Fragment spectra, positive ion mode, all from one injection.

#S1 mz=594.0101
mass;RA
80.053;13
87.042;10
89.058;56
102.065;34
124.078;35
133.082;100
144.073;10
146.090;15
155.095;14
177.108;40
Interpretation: Fragments with one fitting formula: 102.065 C3H8N3O+. No formula scored well. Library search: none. Observed at 4.9 min.

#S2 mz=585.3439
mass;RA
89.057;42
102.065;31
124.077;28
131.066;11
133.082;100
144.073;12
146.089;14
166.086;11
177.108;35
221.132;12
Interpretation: Best ion formula, uncertain: C34H49O8+. The call may need more than this one scan. Some main peaks are unassigned, so the spectrum may be mixed. Observed at 5.0 min.

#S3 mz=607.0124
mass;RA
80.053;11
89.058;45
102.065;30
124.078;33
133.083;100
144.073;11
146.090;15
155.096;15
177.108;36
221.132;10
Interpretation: Fragments with one fitting formula: 102.065 C3H8N3O+. No formula scored well. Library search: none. Observed at 5.0 min.

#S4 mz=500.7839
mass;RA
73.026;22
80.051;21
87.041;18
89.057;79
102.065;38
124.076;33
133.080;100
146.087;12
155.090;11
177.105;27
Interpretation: Fragments with one fitting formula: 102.065 C3H8N3O+. No formula scored well. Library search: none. Observed at 5.1 min.

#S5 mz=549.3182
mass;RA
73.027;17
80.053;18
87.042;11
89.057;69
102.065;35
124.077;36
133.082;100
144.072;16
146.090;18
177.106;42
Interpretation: Fragments with one fitting formula: 73.027 C3H5O2+. No formula scored well. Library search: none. Observed at 5.1 min.

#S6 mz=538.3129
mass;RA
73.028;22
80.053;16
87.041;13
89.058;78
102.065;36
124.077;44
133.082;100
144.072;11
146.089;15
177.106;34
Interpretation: Fragments with one fitting formula: 102.065 C3H8N3O+, 73.028 C3H5O2+. No formula scored well. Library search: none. Observed at 5.1 min.

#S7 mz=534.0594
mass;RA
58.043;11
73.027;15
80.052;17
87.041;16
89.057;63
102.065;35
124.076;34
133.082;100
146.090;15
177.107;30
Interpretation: Fragments with one fitting formula: 102.065 C3H8N3O+, 73.027 C3H5O2+. No formula scored well. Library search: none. Observed at 5.1 min.

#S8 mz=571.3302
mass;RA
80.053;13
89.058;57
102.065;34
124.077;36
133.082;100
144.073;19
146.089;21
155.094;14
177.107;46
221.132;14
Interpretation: Fragments with one fitting formula: 102.065 C3H8N3O+. No formula scored well. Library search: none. Observed at 5.1 min.

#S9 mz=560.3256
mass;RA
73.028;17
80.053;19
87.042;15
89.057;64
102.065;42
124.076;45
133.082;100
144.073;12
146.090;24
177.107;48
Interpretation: Fragments with one fitting formula: 102.065 C3H8N3O+, 73.028 C3H5O2+. No formula scored well. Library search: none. Observed at 5.1 min.

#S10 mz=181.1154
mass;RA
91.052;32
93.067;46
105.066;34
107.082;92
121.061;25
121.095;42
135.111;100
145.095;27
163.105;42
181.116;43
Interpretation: Mass differences fit H2O to 163.105. Fragments with one fitting formula: 135.111 C5H15N2O2+. No formula scored well. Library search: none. Observed at 5.2 min.

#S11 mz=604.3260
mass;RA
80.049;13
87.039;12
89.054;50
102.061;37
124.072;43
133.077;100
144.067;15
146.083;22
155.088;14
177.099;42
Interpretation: Fragments with one fitting formula: 80.049 C5H6N+. No formula scored well. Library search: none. Observed at 5.2 min.

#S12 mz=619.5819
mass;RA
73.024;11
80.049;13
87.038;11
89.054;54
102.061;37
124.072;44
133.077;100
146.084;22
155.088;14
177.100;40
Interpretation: Fragments with one fitting formula: 80.049 C5H6N+. No formula scored well. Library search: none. Observed at 5.2 min.

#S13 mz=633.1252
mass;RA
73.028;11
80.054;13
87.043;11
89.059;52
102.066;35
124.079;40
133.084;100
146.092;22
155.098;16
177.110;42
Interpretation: Fragments with one fitting formula: 89.059 C4H9O2+, 87.043 C4H7O2+, 73.028 C3H5O2+. No formula scored well. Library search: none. Observed at 5.2 min.

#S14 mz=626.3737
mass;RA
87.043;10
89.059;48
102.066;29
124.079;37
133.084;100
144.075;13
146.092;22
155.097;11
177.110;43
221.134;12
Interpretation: Fragments with one fitting formula: 89.059 C4H9O2+, 87.043 C4H7O2+. No formula scored well. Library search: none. Observed at 5.2 min.

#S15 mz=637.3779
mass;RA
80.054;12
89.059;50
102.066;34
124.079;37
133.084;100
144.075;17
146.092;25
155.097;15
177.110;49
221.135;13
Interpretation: Fragments with one fitting formula: 89.059 C4H9O2+. No formula scored well. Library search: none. Observed at 5.2 min.

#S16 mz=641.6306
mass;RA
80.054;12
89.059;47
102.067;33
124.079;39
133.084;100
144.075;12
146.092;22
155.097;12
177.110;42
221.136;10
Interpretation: Fragments with one fitting formula: 144.075 C5H10N3O2+, 89.059 C4H9O2+. No formula scored well. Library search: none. Observed at 5.2 min.

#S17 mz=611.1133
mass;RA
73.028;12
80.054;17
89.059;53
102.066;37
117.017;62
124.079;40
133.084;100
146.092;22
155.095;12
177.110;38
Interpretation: Fragments with one fitting formula: 89.059 C4H9O2+, 73.028 C3H5O2+. No formula scored well. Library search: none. Observed at 5.2 min.

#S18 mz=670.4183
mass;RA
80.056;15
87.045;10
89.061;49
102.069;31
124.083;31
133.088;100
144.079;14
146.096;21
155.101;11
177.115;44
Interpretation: Fragments with one fitting formula: 146.096 C10H12N+, 144.079 C10H10N+. No formula scored well. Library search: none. Observed at 5.3 min.

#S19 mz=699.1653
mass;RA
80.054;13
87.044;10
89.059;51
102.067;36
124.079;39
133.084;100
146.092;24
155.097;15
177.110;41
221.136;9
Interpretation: Fragments with one fitting formula: 89.059 C4H9O2+, 87.044 C4H7O2+. No formula scored well. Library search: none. Observed at 5.3 min.

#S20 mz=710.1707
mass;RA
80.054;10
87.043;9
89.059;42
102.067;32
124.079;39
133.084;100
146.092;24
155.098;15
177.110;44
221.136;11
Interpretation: Fragments with one fitting formula: 89.059 C4H9O2+, 87.043 C4H7O2+. No formula scored well. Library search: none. Observed at 5.3 min.

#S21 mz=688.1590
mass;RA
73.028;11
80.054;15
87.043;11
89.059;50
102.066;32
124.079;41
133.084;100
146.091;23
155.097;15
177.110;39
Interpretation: Fragments with one fitting formula: 146.091 C5H12N3O2+, 89.059 C4H9O2+, 87.043 C4H7O2+, 73.028 C3H5O2+. No formula scored well. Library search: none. Observed at 5.3 min.

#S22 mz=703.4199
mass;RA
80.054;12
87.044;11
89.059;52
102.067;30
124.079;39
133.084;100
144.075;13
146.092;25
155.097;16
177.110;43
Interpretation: Fragments with one fitting formula: 89.059 C4H9O2+, 87.044 C4H7O2+. No formula scored well. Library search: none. Observed at 5.3 min.

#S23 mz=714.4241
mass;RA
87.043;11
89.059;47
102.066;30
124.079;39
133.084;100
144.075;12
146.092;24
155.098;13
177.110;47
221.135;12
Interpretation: Fragments with one fitting formula: 144.075 C5H10N3O2+, 89.059 C4H9O2+, 87.043 C4H7O2+. No formula scored well. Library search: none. Observed at 5.3 min.

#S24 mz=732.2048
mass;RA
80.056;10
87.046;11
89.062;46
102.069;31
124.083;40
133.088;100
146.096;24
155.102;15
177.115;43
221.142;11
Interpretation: Fragments with one fitting formula: 146.096 C10H12N+. No formula scored well. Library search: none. Observed at 5.3 min.

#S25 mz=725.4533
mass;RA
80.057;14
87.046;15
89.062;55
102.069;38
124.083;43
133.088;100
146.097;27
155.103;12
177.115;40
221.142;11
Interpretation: Fragments with one fitting formula: 146.097 C10H12N+. No formula scored well. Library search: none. Observed at 5.3 min.

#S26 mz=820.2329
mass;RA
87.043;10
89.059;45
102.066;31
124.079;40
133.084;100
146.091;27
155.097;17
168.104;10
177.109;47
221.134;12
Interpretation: Fragments with one fitting formula: 146.091 C5H12N3O2+, 89.059 C4H9O2+, 87.043 C4H7O2+. No formula scored well. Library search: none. Observed at 5.4 min.

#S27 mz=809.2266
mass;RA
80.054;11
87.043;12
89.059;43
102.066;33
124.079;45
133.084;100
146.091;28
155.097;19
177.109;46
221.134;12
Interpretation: Fragments with one fitting formula: 146.091 C5H12N3O2+, 89.059 C4H9O2+, 87.043 C4H7O2+. No formula scored well. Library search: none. Observed at 5.4 min.

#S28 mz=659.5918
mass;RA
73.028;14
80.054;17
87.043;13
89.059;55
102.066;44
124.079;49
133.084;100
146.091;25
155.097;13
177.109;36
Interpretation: Fragments with one fitting formula: 146.091 C5H12N3O2+, 89.059 C4H9O2+, 87.043 C4H7O2+, 73.028 C3H5O2+. No formula scored well. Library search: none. Observed at 5.4 min.

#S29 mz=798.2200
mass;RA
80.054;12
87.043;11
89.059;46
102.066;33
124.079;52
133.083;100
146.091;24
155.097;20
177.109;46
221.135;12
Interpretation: Fragments with one fitting formula: 146.091 C5H12N3O2+, 89.059 C4H9O2+, 87.043 C4H7O2+. No formula scored well. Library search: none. Observed at 5.4 min.

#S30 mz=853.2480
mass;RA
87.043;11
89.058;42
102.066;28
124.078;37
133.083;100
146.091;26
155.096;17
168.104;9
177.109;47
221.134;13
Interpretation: Fragments with one fitting formula: 146.091 C5H12N3O2+, 89.058 C4H9O2+, 87.043 C4H7O2+. No formula scored well. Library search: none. Observed at 5.4 min.

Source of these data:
Source given for the study: food metagenome
Acquired on: maXis
Study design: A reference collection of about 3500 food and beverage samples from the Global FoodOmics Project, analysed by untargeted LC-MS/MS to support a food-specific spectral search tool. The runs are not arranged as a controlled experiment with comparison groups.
Extract: ethanol
Material: food and beverage
Method: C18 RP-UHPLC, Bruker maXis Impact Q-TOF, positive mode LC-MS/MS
Project: Global Foodomics dataset 3500
